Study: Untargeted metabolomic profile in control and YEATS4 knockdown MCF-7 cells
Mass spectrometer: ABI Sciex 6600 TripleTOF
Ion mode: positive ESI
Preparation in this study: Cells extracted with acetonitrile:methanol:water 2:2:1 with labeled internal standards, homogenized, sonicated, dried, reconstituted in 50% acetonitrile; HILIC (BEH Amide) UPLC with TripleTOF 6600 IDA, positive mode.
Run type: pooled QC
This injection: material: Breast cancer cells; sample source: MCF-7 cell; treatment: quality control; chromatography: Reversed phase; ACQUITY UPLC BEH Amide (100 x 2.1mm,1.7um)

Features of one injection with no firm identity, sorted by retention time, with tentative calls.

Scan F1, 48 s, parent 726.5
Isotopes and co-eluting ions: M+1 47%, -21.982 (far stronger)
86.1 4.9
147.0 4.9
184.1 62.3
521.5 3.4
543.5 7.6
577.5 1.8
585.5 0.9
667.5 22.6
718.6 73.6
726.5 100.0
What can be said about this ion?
Tentative composition C41H77NO7P+. This spectrum alone may not be enough to confirm it.

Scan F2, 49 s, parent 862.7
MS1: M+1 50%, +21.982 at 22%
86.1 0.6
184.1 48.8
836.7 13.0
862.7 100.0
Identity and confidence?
Tentative composition C51H93NO7P+. This scan alone may not settle the call.

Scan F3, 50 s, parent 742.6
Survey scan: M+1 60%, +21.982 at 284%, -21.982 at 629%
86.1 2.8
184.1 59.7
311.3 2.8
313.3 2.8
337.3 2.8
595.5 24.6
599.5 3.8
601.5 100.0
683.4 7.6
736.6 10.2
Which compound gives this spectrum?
Tentative composition C42H81NO7P+. This spectrum alone may not be enough to confirm it.

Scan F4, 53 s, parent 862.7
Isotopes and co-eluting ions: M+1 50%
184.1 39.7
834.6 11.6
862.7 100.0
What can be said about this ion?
Tentative composition C51H93NO7P+. This scan alone may not settle the call.

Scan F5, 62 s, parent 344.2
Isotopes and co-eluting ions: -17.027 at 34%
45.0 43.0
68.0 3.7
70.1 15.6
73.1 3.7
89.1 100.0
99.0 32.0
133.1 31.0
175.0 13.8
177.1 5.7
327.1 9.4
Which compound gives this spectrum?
Tentative composition C18H34NO5+. This spectrum alone may not be enough to confirm it.

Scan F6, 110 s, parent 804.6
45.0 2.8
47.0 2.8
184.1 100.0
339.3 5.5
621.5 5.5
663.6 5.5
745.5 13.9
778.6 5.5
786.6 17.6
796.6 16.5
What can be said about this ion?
Tentative composition C45H91NO8P+. Estimated probability 0.69.

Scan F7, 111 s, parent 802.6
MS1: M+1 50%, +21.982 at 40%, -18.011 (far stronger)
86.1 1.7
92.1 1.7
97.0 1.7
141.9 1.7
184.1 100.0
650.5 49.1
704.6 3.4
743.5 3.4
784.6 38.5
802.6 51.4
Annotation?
Tentative composition C45H89NO8P+.

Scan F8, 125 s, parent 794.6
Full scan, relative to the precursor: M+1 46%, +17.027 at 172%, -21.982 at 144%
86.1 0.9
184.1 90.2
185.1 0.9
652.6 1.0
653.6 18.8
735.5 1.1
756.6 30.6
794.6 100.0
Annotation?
Tentative composition C46H85NO7P+.

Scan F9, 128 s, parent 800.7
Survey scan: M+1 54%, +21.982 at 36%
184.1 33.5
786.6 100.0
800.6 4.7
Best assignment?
A weak lead: PC O-38:2, C46H90NO7P, [M+H]+. This scan alone may not settle the call. Estimated probability 0.69.

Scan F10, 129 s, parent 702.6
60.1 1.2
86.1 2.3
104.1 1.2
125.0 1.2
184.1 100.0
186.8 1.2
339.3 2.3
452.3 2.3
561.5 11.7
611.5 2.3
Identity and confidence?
Tentative composition C40H81NO6P+. Another ion of the same compound would help confirm this.

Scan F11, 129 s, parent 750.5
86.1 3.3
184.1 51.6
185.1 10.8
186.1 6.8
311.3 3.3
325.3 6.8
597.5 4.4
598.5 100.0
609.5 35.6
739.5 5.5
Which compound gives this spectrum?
Tentative composition C43H77NO7P+. Estimated probability 0.74.

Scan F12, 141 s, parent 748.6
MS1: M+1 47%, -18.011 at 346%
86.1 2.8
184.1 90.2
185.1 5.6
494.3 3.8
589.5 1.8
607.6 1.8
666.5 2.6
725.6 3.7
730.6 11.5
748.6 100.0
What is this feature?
Composition C41H83NO8P+; not identified further.

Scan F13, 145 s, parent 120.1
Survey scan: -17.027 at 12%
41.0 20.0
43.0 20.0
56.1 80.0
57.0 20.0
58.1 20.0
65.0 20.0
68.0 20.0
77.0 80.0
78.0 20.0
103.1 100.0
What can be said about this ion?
Tentative composition C5H14NS+. This spectrum alone may not be enough to confirm it.

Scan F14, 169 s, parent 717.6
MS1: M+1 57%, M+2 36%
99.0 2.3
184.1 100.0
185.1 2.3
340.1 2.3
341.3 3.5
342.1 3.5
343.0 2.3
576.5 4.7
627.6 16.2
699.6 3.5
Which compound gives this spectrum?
Ion C40H82N2O6P+, likely [M+H]+ of C40H81N2O6P; structure open. Estimated probability 0.74.

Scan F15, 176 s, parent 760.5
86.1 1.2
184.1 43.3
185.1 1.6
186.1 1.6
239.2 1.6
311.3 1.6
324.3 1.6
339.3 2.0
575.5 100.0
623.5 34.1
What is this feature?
Tentative composition C41H79NO9P+. Class: Glycerophospholipids. Estimated probability 0.86.

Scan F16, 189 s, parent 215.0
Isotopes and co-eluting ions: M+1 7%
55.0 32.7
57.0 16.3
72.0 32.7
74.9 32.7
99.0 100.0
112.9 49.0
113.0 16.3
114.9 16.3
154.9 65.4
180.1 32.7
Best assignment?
Reads as inorganic or metal-containing ion. This scan alone may not settle the call. Estimated probability 0.78.

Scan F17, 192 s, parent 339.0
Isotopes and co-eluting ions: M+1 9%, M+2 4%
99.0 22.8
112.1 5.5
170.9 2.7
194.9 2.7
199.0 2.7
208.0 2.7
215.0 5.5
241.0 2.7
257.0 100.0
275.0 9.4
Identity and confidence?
Reads as inorganic or metal-containing ion. Estimated probability 0.80.

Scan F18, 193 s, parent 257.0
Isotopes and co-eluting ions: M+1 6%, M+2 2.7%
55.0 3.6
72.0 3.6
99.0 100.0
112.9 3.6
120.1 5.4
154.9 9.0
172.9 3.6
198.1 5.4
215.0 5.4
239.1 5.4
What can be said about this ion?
Reads as inorganic or metal-containing ion. Estimated probability 0.80.

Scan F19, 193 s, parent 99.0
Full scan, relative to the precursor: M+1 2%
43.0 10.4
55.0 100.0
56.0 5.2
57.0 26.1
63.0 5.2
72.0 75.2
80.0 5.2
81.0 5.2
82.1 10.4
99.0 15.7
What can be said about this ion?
Reads as inorganic or metal-containing ion. Estimated probability 0.80.

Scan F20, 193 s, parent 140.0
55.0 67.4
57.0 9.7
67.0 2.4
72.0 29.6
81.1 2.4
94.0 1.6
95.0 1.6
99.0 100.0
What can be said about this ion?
Reads as inorganic or metal-containing ion. Estimated probability 0.80.

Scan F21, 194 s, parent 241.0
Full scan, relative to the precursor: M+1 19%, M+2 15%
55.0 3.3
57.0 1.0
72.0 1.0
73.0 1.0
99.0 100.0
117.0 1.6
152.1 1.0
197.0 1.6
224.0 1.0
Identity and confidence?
Reads as inorganic or metal-containing ion. Estimated probability 0.80.

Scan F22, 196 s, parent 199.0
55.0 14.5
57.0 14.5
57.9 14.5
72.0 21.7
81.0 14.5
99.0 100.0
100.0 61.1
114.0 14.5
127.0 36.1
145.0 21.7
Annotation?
Reads as inorganic or metal-containing ion. This scan alone may not settle the call. Estimated probability 0.78.

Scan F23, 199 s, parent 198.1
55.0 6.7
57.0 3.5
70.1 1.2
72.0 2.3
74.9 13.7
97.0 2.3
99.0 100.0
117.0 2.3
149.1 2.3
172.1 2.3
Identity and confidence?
Reads as inorganic or metal-containing ion. Estimated probability 0.80.

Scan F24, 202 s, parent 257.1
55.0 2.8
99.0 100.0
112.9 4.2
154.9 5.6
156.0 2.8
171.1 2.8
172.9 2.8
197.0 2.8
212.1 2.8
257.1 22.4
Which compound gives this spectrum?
Reads as inorganic or metal-containing ion. Estimated probability 0.80. The spectrum may be mixed.

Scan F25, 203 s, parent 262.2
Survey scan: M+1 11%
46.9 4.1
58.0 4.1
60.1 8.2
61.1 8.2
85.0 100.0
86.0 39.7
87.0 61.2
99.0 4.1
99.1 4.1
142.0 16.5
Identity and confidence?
Tentative composition C13H28NO4+.

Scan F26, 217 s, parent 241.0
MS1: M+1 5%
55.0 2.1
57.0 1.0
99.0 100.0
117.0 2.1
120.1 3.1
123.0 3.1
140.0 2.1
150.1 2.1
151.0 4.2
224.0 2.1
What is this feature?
Reads as inorganic or metal-containing ion. Estimated probability 0.80.

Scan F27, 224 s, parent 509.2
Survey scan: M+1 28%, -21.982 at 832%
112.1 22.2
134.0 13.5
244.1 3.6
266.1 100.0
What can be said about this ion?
Tentative composition C16H26N10NaO8+. Estimated probability 0.62.

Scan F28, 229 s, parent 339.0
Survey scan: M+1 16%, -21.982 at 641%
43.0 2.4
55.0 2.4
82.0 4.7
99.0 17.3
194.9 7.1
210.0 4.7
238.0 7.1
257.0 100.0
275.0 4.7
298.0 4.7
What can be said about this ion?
Reads as inorganic or metal-containing ion. This scan alone may not settle the call. Estimated probability 0.70.

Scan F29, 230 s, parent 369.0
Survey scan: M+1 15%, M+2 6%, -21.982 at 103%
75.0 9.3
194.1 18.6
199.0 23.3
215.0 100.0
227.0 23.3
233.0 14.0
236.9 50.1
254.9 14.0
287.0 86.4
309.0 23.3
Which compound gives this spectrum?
Reads as inorganic or metal-containing ion. Estimated probability 0.80.

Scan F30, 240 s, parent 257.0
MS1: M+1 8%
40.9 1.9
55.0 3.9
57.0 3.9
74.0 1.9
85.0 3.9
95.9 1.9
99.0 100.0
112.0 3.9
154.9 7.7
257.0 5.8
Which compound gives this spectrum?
Reads as inorganic or metal-containing ion. Estimated probability 0.80.

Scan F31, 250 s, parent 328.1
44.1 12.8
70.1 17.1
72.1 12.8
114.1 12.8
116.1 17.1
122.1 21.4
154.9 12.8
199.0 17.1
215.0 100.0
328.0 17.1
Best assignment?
Reads as inorganic or metal-containing ion. This scan alone may not settle the call. Estimated probability 0.78.

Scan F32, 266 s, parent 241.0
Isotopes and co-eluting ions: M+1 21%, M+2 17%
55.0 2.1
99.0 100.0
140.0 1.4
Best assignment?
Reads as inorganic or metal-containing ion. Estimated probability 0.80.

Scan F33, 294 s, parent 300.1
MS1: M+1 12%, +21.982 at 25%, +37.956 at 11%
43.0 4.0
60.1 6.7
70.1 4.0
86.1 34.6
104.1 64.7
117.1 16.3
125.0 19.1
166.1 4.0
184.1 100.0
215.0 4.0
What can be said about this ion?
Tentative composition C9H23N3O6P+.

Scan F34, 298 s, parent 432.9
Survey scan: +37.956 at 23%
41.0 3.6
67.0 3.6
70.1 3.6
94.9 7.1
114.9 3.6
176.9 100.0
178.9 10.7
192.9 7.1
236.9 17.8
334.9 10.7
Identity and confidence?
Reads as inorganic or metal-containing ion. This scan alone may not settle the call. Estimated probability 0.77.
